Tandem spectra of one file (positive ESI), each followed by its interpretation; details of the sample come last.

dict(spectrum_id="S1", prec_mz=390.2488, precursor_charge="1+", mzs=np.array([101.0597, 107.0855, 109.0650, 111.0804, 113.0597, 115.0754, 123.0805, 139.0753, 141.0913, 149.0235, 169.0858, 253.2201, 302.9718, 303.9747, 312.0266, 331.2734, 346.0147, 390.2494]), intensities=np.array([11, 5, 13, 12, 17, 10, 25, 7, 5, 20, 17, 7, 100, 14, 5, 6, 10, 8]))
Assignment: Best ion formula, uncertain: C19H36NO7+. This scan alone may not settle the call. RT 6.2 min.

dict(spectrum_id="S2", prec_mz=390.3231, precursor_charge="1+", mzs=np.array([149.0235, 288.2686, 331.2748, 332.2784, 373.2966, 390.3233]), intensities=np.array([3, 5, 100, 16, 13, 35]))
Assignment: Best ion formula, uncertain: C22H40N5O+. RT 6.4 min.
Fragment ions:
390.3233 precursor
373.2966 C22H37N4O+ (NH3 lost)
331.2748 C21H35N2O+ (CH5N3 lost)
288.2686 C20H34N+

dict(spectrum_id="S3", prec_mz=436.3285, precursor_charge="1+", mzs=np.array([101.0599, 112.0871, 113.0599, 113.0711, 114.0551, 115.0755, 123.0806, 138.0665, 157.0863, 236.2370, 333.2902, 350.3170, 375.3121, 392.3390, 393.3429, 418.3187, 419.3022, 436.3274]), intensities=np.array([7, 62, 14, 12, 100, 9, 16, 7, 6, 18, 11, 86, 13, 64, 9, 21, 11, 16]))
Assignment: Best ion formula, uncertain: C23H42N5O3+. RT 6.6 min.
Fragment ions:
436.3274 precursor
419.3022 C23H39N4O3+ (NH3 lost)
418.3187 C23H40N5O2+ (H2O lost)
392.3390 C22H42N5O+ (CO2 lost)
375.3121 C22H39N4O+ (CH3NO2 lost)
350.3170 C21H40N3O+ (C2H2N2O2 lost)
333.2902 C21H37N2O+
236.2370 C16H30N+
157.0863 C8H13O3+
138.0665 C6H8N3O+
123.0806 C8H11O+
115.0755 C6H11O2+
114.0551 C5H8NO2+
113.0711 C5H9N2O+
113.0599 C6H9O2+
112.0871 C5H10N3+
101.0599 C5H9O2+
Chance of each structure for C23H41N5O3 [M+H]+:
NC(N)=NCC(=CC(=O)O)C(CCCCCCCCCCCCCO)NC1=NC=CC1 23%
something else 77%

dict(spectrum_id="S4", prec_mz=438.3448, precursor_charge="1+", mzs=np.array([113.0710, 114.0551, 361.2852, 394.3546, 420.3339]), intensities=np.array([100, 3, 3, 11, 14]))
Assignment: Best ion formula, uncertain: C23H44N5O3+. This scan alone may not settle the call. RT 6.8 min.
Fragment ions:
420.3339 C23H42N5O2+ (H2O lost)
394.3546 C22H44N5O+ (CO2 lost)
113.0710 C5H9N2O+

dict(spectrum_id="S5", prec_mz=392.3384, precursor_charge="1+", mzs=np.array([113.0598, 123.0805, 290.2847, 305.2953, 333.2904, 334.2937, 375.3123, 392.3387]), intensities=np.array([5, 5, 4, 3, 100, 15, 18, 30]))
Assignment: Best ion formula, uncertain: C22H42N5O+. RT 6.9 min.
Fragment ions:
392.3387 precursor
375.3123 C22H39N4O+ (NH3 lost)
333.2904 C21H37N2O+ (CH5N3 lost)
123.0805 C8H11O+

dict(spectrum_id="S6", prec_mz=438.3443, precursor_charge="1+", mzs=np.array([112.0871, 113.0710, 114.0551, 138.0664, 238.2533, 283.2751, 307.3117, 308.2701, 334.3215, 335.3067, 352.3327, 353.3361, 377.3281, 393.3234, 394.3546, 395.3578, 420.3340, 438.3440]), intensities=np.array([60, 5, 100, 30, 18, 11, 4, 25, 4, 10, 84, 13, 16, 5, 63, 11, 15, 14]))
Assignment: Best ion formula, uncertain: C23H44N5O3+. RT 7.0 min.
Fragment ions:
438.3440 precursor
420.3340 C23H42N5O2+ (H2O lost)
394.3546 C22H44N5O+ (CO2 lost)
393.3234 C22H41N4O2+ (CH3NO lost)
377.3281 C22H41N4O+ (CH3NO2 lost)
352.3327 C21H42N3O+ (C2H2N2O2 lost)
335.3067 C21H39N2O+
308.2701 C18H34N3O+
283.2751 C17H35N2O+
238.2533 C16H32N+
138.0664 C6H8N3O+
114.0551 C5H8NO2+
113.0710 C5H9N2O+
112.0871 C5H10N3+

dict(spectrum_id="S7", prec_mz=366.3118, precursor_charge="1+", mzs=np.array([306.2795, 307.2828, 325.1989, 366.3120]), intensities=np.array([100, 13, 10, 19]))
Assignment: C21H40N3O2+; most likely C21H39N3O2 as [M+H]+. No structure assigned. RT 7.0 min.
Fragment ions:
366.3120 precursor
306.2795 C20H36NO+ (CH4N2O lost)
Chance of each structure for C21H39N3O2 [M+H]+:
C=C(CCC(C)C)C1CCC(C)(O)C2CCC(O)(CCNC(=N)N)C2C1 (in silico) 8%
2-[2-(carbamoylamino)ethenyl]octadec-9-enamide, CCCCCCCCC=CCCCCCCC(C=CNC(N)=O)C(N)=O 3%
something else 89%

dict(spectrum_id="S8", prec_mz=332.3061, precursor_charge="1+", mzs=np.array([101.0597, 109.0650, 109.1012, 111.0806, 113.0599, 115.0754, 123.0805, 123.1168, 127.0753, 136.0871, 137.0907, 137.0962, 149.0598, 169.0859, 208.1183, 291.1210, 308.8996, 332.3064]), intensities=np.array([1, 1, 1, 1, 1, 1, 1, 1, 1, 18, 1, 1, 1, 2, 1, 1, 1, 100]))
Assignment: Best ion formula, uncertain: C21H38N3+. This ion alone may not settle the call. RT 7.0 min.
Fragment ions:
332.3064 precursor
136.0871 C7H10N3+
123.1168 C9H15+
109.1012 C8H13+

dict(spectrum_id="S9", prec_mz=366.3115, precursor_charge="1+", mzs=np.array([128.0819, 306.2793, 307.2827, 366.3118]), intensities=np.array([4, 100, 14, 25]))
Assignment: C21H40N3O2+; most likely C21H39N3O2 as [M+H]+. No structure assigned. RT 7.1 min.
Fragment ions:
366.3118 precursor
306.2793 C20H36NO+ (CH4N2O lost)
128.0819 C5H10N3O+
Chance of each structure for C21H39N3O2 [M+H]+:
C=C(CCC(C)C)C1CCC(C)(O)C2CCC(O)(CCNC(=N)N)C2C1 (in silico) 8%
2-[2-(carbamoylamino)ethenyl]octadec-9-enamide, CCCCCCCCC=CCCCCCCC(C=CNC(N)=O)C(N)=O 3%
something else 89%

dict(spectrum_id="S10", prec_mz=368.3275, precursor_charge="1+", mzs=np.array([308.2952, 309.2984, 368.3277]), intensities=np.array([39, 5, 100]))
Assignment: Best ion formula, uncertain: C21H42N3O2+. This scan alone may not settle the call. RT 7.2 min.
Fragment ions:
368.3277 precursor
308.2952 C20H38NO+ (CH4N2O lost)

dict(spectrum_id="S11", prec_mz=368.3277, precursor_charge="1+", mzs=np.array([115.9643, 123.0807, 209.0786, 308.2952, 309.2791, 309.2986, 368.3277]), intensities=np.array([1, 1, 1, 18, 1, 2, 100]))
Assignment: Ranked ion formulas (unconfirmed): C21H42N3O2+ (score 0.29, explains 67%). RT 7.5 min.

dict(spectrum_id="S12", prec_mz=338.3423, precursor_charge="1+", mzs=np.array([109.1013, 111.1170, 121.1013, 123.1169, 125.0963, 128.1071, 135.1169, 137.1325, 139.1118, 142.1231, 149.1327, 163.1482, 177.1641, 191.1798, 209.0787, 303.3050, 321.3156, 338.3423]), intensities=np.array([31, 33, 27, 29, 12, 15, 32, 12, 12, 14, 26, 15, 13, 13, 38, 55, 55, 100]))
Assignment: A weak lead: FA 22:1 amide, C22H43NO, [M+H]+. RT 8.3 min.
Fragment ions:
338.3423 precursor
321.3156 C22H41O+ (NH3 lost)
303.3050 C22H39+ (H2O + NH3 lost)
177.1641 C13H21+
163.1482 C12H19+
149.1327 C11H17+
142.1231 C8H16NO+
139.1118 C9H15O+
137.1325 C10H17+
135.1169 C10H15+
128.1071 C7H14NO+
125.0963 C8H13O+
123.1169 C9H15+
121.1013 C9H13+
111.1170 C8H15+
109.1013 C8H13+

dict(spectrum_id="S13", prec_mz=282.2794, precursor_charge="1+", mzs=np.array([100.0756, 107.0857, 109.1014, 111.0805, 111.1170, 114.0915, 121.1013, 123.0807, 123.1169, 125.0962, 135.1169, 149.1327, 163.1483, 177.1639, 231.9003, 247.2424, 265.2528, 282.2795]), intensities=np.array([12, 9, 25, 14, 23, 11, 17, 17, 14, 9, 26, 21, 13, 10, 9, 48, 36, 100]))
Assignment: A weak lead: FA 18:1 amide, C18H35NO, [M+H]+. RT 8.3 min.
Fragment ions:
282.2795 precursor
265.2528 C18H33O+ (NH3 lost)
247.2424 C18H31+ (H2O + NH3 lost)
149.1327 C11H17+
135.1169 C10H15+
125.0962 C8H13O+
123.1169 C9H15+
123.0807 C8H11O+
121.1013 C9H13+
114.0915 C6H12NO+
111.1170 C8H15+
111.0805 C7H11O+
109.1014 C8H13+
107.0857 C8H11+
100.0756 C5H10NO+

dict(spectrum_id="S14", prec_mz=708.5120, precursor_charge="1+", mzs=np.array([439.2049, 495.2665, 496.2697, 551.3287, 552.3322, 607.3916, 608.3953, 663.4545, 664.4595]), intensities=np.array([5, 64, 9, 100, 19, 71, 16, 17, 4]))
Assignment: Mass differences fit C2H7N to 663.4545. Ranked ion formulas (unconfirmed): C44H71NO4P+ (score 0.13, explains 78%). RT 8.6 min.

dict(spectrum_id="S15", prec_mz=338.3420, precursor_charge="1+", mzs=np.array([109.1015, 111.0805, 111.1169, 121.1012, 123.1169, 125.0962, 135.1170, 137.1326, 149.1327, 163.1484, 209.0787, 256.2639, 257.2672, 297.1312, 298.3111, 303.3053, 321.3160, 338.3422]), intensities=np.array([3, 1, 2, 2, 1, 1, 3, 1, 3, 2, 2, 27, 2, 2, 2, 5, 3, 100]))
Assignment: C22H44NO+; most likely C22H43NO as [M+H]+. No structure assigned. RT 8.8 min.
Fragment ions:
338.3422 precursor
321.3160 C22H41O+ (NH3 lost)
303.3053 C22H39+ (H2O + NH3 lost)
298.3111 C19H40NO+ (C3H4 lost)
256.2639 C16H34NO+ (C6H10 lost)
163.1484 C12H19+
149.1327 C11H17+
137.1326 C10H17+
135.1170 C10H15+
125.0962 C8H13O+
123.1169 C9H15+
121.1012 C9H13+
111.1169 C8H15+
111.0805 C7H11O+
109.1015 C8H13+

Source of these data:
Source: Pseudomonas sp. GV101
MS platform: Q Exactive
Run details: medium: R2A; strain: Pseudomonas sp. GV101; method: C18 reverse phase, positive mode, Q Exactive; material: culture supernatant; extract: methanol-water (1:1)
Study: Populus trees 153 microbial isolates
Tags: Populus tree, Plant-microbiome
